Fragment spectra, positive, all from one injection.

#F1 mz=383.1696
strong (>30%): 147.116 195.104 [C11H15O3+ (C6H13NaO5 lost)] 121.061 355.214 337.208 95.087 [C7H11+] 373.230 243.206 223.098 345.238 109.104 [C8H13+] 121.104 [C9H13+] 135.116 137.062 [C8H9O2+] 183.066 381.200 339.218 123.043 187.157 133.102 209.077 193.085 [C9H14NaO3+ (C8H14O5 lost)]
Which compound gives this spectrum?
Best ion formula, uncertain: C17H28NaO8+. The call may need more than this one scan. Estimated probability 0.52. RT = 7.1 min

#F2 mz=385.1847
strong (>30%): 255.122 [C11H20NaO5+ (C6H10O3 lost)] 121.062 [C6H10NaO+] 123.043 197.080 [C8H14NaO4+ (C9H16O4 lost)] 237.111 183.062
medium (5-30%): 181.083 195.100 [C9H16NaO3+ (C8H14O5 lost)] 137.059 [C6H10NaO2+] 179.071 295.152 [C14H24NaO5+ (C3H6O3 lost)] 385.185 [C17H30NaO8+ precursor] 209.080 [C9H14NaO4+ (C8H16O4 lost)] 383.201 164.084 253.145 [C12H22NaO4+ (C5H8O4 lost)] 238.114 341.362 279.122 165.053 [C7H10NaO3+] 138.064 193.082
Annotation?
Best ion formula, uncertain: C17H30NaO8+. Estimated probability 0.60. RT = 9.7 min

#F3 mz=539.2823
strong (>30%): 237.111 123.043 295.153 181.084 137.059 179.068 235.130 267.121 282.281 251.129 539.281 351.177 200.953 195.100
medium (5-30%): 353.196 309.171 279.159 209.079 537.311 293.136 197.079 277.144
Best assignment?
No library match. Formula candidates: C27H43N2O7S+ (96% of fragment height). RT = 12.0 min

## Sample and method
Instrument: maXis
Preparation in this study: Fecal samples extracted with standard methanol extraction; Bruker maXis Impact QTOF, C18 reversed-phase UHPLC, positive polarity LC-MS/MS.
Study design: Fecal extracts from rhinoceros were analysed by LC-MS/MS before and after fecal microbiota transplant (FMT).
Run type: pooled QC
Method: maXis C18 UHPLC positive
Project: SD Zoo - Rhino FMT - Maxis
Accession: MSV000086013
